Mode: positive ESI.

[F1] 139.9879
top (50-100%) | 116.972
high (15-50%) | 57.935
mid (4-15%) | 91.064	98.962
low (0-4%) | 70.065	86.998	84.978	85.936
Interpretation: Likely inorganic or metal-containing ion. (p = 0.80). Retention time: 318 s.

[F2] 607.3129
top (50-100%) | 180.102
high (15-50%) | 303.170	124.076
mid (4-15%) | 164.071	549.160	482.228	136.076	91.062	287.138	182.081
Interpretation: Likely formula C33H42N4O7 ([M+H]+, ion C33H43N4O7+). Class: Tetrapyrroles and derivatives. (p = 0.79). Retention time: 319 s.
Peak formulas, by exact mass: m/z 482.228 C26H32N3O6+ loss of C7H11NO | m/z 303.170 C17H23N2O3+ | m/z 287.138 C16H19N2O3+ | m/z 182.081 C9H12NO3+ | m/z 180.102 C10H14NO2+ | m/z 164.071 C9H10NO2+ | m/z 136.076 C8H10NO+ | m/z 124.076 C7H10NO+

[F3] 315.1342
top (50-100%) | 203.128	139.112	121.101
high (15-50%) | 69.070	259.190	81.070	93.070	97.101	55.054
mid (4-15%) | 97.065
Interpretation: Ion formula probably C17H19N2O4+. This scan alone may not settle the call. (p = 0.88). Retention time: 320 s.
Peak formulas, by exact mass: m/z 139.112 C9H15O+ loss of C8H4N2O3 | m/z 121.101 C9H13+ loss of C8H6N2O4 | m/z 97.101 C7H13+ | m/z 97.065 C6H9O+ | m/z 93.070 C7H9+ | m/z 81.070 C6H9+ | m/z 69.070 C5H9+ | m/z 55.054 C4H7+
Chance of each structure for C17H18N2O4 [M+H]+: C=CC1=C(C)C(=O)NC1=Cc1[nH]c(C=O)c(CCC(=O)O)c1C (8%) | C=CC1=C(C)C(=Cc2[nH]c(C=O)c(CCC(=O)O)c2C)NC1=O (4%) | other (88%)

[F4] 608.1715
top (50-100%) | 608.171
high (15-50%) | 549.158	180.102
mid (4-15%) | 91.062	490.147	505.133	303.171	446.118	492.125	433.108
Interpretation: Losses from the precursor: C6H10O5 to 446.118. Retention time: 322 s.

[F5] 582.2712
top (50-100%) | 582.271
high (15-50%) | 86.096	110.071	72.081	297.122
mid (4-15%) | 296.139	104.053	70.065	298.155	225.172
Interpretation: Ion formula probably C27H45NNaO9S+. Another ion of the same compound would help confirm this. (p = 0.84). Retention time: 322 s.
Peak formulas, by exact mass: m/z 582.271 C27H45NNaO9S+ precursor | m/z 298.155 C17H23NaO3+• | m/z 104.053 C4H10NS+ | m/z 86.096 C5H12N+ | m/z 72.081 C4H10N+ | m/z 70.065 C4H8N+

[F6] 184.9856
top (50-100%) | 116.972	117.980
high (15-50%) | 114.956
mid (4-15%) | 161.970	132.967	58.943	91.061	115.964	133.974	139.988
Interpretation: Likely inorganic or metal-containing ion. (p = 0.80). Retention time: 323 s.

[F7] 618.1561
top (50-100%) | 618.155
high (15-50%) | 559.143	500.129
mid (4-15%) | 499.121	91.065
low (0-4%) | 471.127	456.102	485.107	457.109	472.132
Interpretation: Ranked ion formulas (unconfirmed): C27H28N3O14+ 0.38. Retention time: 323 s.

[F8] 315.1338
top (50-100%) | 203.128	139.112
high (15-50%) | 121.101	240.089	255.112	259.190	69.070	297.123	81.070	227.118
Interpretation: Likely formula C17H18N2O4 ([M+H]+, ion C17H19N2O4+). This scan alone may not settle the call. (p = 0.74). Retention time: 324 s.
Peak formulas, by exact mass: m/z 297.123 C17H17N2O3+ loss of H2O | m/z 255.112 C15H15N2O2+ loss of C2H4O2 | m/z 240.089 C14H12N2O2+• | m/z 227.118 C14H15N2O+ loss of C3H4O3 | m/z 139.112 C9H15O+ loss of C8H4N2O3 | m/z 121.101 C9H13+ loss of C8H6N2O4 | m/z 81.070 C6H9+ | m/z 69.070 C5H9+
Chance of each structure for C17H18N2O4 [M+H]+: C=CC1=C(C)C(=O)NC1=Cc1[nH]c(C=O)c(CCC(=O)O)c1C (8%) | C=CC1=C(C)C(=Cc2[nH]c(C=O)c(CCC(=O)O)c2C)NC1=O (4%) | other (88%)

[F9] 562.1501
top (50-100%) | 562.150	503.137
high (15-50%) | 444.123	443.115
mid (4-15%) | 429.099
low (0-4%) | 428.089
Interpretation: Ranked ion formulas (unconfirmed): C33H24NO8+ 0.48. Retention time: 325 s.

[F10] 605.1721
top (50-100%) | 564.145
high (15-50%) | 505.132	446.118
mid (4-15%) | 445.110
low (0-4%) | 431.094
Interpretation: Ranked ion formulas (unconfirmed): C26H29N4O13+ 0.13. Retention time: 329 s.

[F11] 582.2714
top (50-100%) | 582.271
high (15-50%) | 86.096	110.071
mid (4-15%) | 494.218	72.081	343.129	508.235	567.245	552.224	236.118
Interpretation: Ion formula probably C27H45NNaO9S+. Another ion of the same compound would help confirm this. (p = 0.71). Retention time: 329 s.
Peak formulas, by exact mass: m/z 582.271 C27H45NNaO9S+ precursor | m/z 552.224 C25H39NNaO9S+ loss of C2H6 | m/z 494.218 C23H37NNaO7S+ loss of C4H8O2 | m/z 236.118 C17H16O+• | m/z 86.096 C5H12N+ | m/z 72.081 C4H10N+

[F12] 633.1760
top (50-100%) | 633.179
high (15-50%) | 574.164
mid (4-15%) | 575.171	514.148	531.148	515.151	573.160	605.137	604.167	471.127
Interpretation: Ranked ion formulas (unconfirmed): C33H28F3N4O4S+ 0.10. Retention time: 330 s.

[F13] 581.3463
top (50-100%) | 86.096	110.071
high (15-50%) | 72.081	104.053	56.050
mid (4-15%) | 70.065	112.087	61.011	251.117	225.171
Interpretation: Ion formula probably C27H53N2O9S+. Another ion of the same compound would help confirm this. (p = 0.79). Retention time: 331 s.
Peak formulas, by exact mass: m/z 251.117 C16H15N2O+ | m/z 104.053 C4H10NS+ | m/z 86.096 C5H12N+ | m/z 72.081 C4H10N+ | m/z 70.065 C4H8N+ | m/z 61.011 C2H5S+ | m/z 56.050 C3H6N+

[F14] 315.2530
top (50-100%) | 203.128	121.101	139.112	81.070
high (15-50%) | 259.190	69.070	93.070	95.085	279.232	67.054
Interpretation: Likely Dibutyl sebacate, CCCCOC(=O)CCCCCCCCC(=O)OCCCC (C18H34O4, [M+H]+). Class: Fatty Acyls. (p = 0.85). Retention time: 331 s.
Peak formulas, by exact mass: m/z 279.232 C18H31O2+ loss of 2 H2O | m/z 259.190 C14H27O4+ loss of C4H8 | m/z 203.128 C10H19O4+ loss of C8H16 | m/z 139.112 C9H15O+ loss of C9H20O3 | m/z 121.101 C9H13+ loss of C9H22O4 | m/z 95.085 C7H11+ | m/z 93.070 C7H9+ | m/z 81.070 C6H9+ | m/z 69.070 C5H9+ | m/z 67.054 C5H7+
Chance of each structure for C18H34O4 [M+H]+: Dibutyl sebacate, CCCCOC(=O)CCCCCCCCC(=O)OCCCC (85%) | other (15%)

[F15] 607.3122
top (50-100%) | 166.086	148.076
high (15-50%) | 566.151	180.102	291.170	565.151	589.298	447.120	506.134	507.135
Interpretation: Ion formula probably C33H43N4O7+. (p = 0.54). Retention time: 332 s.
Peak formulas, by exact mass: m/z 291.170 C16H23N2O3+ | m/z 180.102 C10H14NO2+ | m/z 166.086 C9H12NO2+ | m/z 148.076 C9H10NO+

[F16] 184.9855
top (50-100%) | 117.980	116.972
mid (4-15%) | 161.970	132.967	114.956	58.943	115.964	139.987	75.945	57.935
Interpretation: Likely inorganic or metal-containing ion. (p = 0.80). Retention time: 332 s.

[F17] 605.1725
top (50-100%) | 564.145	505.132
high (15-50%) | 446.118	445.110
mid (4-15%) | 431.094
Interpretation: Ranked ion formulas (unconfirmed): C26H29N4O13+ 0.13. Retention time: 332 s.

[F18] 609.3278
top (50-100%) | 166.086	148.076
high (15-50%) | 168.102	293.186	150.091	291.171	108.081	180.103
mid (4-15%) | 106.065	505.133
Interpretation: Likely formula C33H44N4O7 ([M+H]+, ion C33H45N4O7+). Class: Tetrapyrroles and derivatives. (p = 0.86). Retention time: 333 s.
Peak formulas, by exact mass: m/z 293.186 C16H25N2O3+ | m/z 291.171 C16H23N2O3+ | m/z 180.103 C10H14NO2+ | m/z 168.102 C9H14NO2+ | m/z 166.086 C9H12NO2+ | m/z 150.091 C9H12NO+ | m/z 148.076 C9H10NO+ | m/z 108.081 C7H10N+ | m/z 106.065 C7H8N+
Chance of each structure for C33H44N4O7 [M+H]+: CCC1=C(C)C(Cc2[nH]c(Cc3[nH]c(CC4NC(=O)C(C)=C4CCO)c(C)c3CCC(=O)O)c(CCC(=O)O)c2C)NC1=O (10%) | other (90%)

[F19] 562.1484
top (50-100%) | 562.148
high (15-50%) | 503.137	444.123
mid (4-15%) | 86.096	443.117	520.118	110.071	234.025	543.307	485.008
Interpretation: Small ions: 110.071 C5H8N3+, 86.096 C5H12N+. Commonly read as 86.096 (leucine or isoleucine immonium), though other structures fit. Ranked ion formulas (unconfirmed): C25H28N3O10S+ 0.10. Retention time: 334 s.

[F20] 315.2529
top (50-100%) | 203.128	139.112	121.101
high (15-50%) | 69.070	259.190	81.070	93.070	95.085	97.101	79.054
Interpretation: Likely Dibutyl sebacate, CCCCOC(=O)CCCCCCCCC(=O)OCCCC (C18H34O4, [M+H]+). Class: Fatty Acyls. (p = 0.90). Retention time: 334 s.
Peak formulas, by exact mass: m/z 259.190 C14H27O4+ loss of C4H8 | m/z 203.128 C10H19O4+ loss of C8H16 | m/z 139.112 C9H15O+ loss of C9H20O3 | m/z 121.101 C9H13+ loss of C9H22O4 | m/z 97.101 C7H13+ | m/z 95.085 C7H11+ | m/z 93.070 C7H9+ | m/z 81.070 C6H9+ | m/z 79.054 C6H7+ | m/z 69.070 C5H9+
Chance of each structure for C18H34O4 [M+H]+: Dibutyl sebacate, CCCCOC(=O)CCCCCCCCC(=O)OCCCC (90%) | other (10%)

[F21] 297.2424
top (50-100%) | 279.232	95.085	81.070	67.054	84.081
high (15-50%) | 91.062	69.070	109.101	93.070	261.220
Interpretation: Losses from the precursor: H2O to 279.232, 2 H2O to 261.220. Small ions: 109.101 C8H13+, 95.085 C7H11+, 93.070 C7H9+, 84.081 C5H10N+, 81.070 C6H9+, 69.070 C5H9+, 67.054 C5H7+. Commonly read as 84.081 (lysine or pipecolate immonium), though other structures fit. Retention time: 334 s.

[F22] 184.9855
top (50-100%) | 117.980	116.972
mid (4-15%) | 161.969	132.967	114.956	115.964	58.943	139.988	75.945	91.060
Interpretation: Likely inorganic or metal-containing ion. (p = 0.80). Retention time: 335 s.

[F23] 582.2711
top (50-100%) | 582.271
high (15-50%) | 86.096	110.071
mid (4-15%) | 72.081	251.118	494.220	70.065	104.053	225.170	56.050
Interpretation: Ion formula probably C27H45NNaO9S+. Another ion of the same compound would help confirm this. (p = 0.75). Retention time: 336 s.
Peak formulas, by exact mass: m/z 582.271 C27H45NNaO9S+ precursor | m/z 104.053 C4H10NS+ | m/z 86.096 C5H12N+ | m/z 72.081 C4H10N+ | m/z 70.065 C4H8N+ | m/z 56.050 C3H6N+

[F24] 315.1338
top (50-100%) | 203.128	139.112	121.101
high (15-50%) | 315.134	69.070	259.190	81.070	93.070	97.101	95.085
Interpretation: Ion formula probably C17H19N2O4+. This scan alone may not settle the call. (p = 0.89). Retention time: 336 s.
Peak formulas, by exact mass: m/z 315.134 C17H19N2O4+ precursor | m/z 139.112 C9H15O+ loss of C8H4N2O3 | m/z 121.101 C9H13+ loss of C8H6N2O4 | m/z 97.101 C7H13+ | m/z 95.085 C7H11+ | m/z 93.070 C7H9+ | m/z 81.070 C6H9+ | m/z 69.070 C5H9+

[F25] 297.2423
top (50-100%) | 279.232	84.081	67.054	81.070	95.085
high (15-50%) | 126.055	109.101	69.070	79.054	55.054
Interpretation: Losses from the precursor: H2O to 279.232. Small ions: 109.101 C8H13+, 95.085 C7H11+, 84.081 C5H10N+, 81.070 C6H9+, 79.054 C6H7+, 69.070 C5H9+, 67.054 C5H7+, 55.054 C4H7+. Commonly read as 84.081 (lysine or pipecolate immonium), though other structures fit. Retention time: 338 s.

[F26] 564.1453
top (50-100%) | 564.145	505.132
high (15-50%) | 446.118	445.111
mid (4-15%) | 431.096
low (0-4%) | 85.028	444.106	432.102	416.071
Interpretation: Small ions: 85.028 C4H5O2+. Ranked ion formulas (unconfirmed): C31H27NNaO6S+ 0.10. Retention time: 339 s.

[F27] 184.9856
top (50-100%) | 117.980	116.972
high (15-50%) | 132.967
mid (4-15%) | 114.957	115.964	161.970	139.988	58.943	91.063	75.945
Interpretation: Likely inorganic or metal-containing ion. (p = 0.80). Retention time: 339 s.

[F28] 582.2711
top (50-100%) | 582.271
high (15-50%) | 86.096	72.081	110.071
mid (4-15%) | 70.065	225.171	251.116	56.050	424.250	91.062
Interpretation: Ion formula probably C27H45NNaO9S+. Another ion of the same compound would help confirm this. (p = 0.82). Retention time: 340 s.
Peak formulas, by exact mass: m/z 582.271 C27H45NNaO9S+ precursor | m/z 251.116 C13H17NO4+• | m/z 86.096 C5H12N+ | m/z 72.081 C4H10N+ | m/z 70.065 C4H8N+ | m/z 56.050 C3H6N+

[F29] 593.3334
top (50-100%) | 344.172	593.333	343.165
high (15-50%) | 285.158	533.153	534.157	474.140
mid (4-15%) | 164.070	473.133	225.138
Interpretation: Likely formula C33H44N4O6 ([M+H]+, ion C33H45N4O6+). (p = 0.70). Retention time: 342 s.
Peak formulas, by exact mass: m/z 593.333 C33H45N4O6+ precursor | m/z 344.172 C19H24N2O4+• | m/z 343.165 C19H23N2O4+ | m/z 225.138 C15H17N2+ | m/z 164.070 C9H10NO2+
Chance of each structure for C33H44N4O6 [M+H]+: CCC1=C(C)C(CC2=NC(=Cc3[nH]c(CC4NC(=O)C(C)C4CC)c(C)c3CCC(=O)O)C(CCC(=O)O)=C2C)NC1=O (in silico) (17%) | other (83%)

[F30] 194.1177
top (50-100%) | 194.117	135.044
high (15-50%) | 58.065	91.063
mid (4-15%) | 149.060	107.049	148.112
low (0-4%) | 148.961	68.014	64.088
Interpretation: [M]+ of C11H16NO2; best candidate, uncertain: (4-carboxyphenyl)methyl-trimethylazanium, C[N+](C)(C)Cc1ccc(C(=O)O)cc1. (p = 0.55). Retention time: 342 s.
Peak formulas, by exact mass: m/z 194.117 C11H16NO2+ precursor | m/z 149.060 C9H9O2+ loss of C2H7N | m/z 148.112 C10H14N+ loss of CH2O2 | m/z 135.044 C8H7O2+ loss of C3H9N | m/z 107.049 C7H7O+ loss of C4H9NO | m/z 58.065 C3H8N+ loss of C8H8O2
Chance of each structure for C11H16NO2 [M]+: (4-carboxyphenyl)methyl-trimethylazanium, C[N+](C)(C)Cc1ccc(C(=O)O)cc1 (55%) | (3-carboxyphenyl)methyl-trimethylazanium, C[N+](C)(C)Cc1cccc(C(=O)O)c1 (6%) | other (39%)

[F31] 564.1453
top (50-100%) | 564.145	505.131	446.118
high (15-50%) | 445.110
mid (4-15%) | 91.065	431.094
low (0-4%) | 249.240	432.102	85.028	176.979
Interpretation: Ranked ion formulas (unconfirmed): C20H32NNaO14P+ 0.60. Top candidate: [M+Na]+ of C20H32NO14P. Retention time: 343 s.

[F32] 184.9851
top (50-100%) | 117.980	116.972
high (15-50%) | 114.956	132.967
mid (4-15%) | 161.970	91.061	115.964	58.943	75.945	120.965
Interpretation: Likely inorganic or metal-containing ion. (p = 0.80). Retention time: 343 s.

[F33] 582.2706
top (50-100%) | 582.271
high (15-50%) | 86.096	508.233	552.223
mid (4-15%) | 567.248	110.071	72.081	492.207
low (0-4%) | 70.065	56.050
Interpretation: Ion formula probably C27H45NNaO9S+. Another ion of the same compound would help confirm this. (p = 0.77). Retention time: 348 s.
Peak formulas, by exact mass: m/z 582.271 C27H45NNaO9S+ precursor | m/z 567.248 C26H42NNaO9S+• | m/z 552.223 C25H39NNaO9S+ loss of C2H6 | m/z 508.233 C24H39NNaO7S+ loss of C3H6O2 | m/z 86.096 C5H12N+ | m/z 72.081 C4H10N+ | m/z 70.065 C4H8N+ | m/z 56.050 C3H6N+

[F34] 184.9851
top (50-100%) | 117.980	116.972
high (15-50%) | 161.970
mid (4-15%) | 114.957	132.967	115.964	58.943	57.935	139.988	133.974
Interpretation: Likely inorganic or metal-containing ion. (p = 0.80). Retention time: 348 s.

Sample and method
Source: Mus musculus
Acquired on: Q Exactive
Preparation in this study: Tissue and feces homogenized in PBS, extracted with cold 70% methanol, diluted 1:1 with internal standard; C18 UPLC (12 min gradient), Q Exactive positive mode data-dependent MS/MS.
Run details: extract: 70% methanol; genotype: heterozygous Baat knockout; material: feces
Dataset: BAAT knockout mouse metabolome
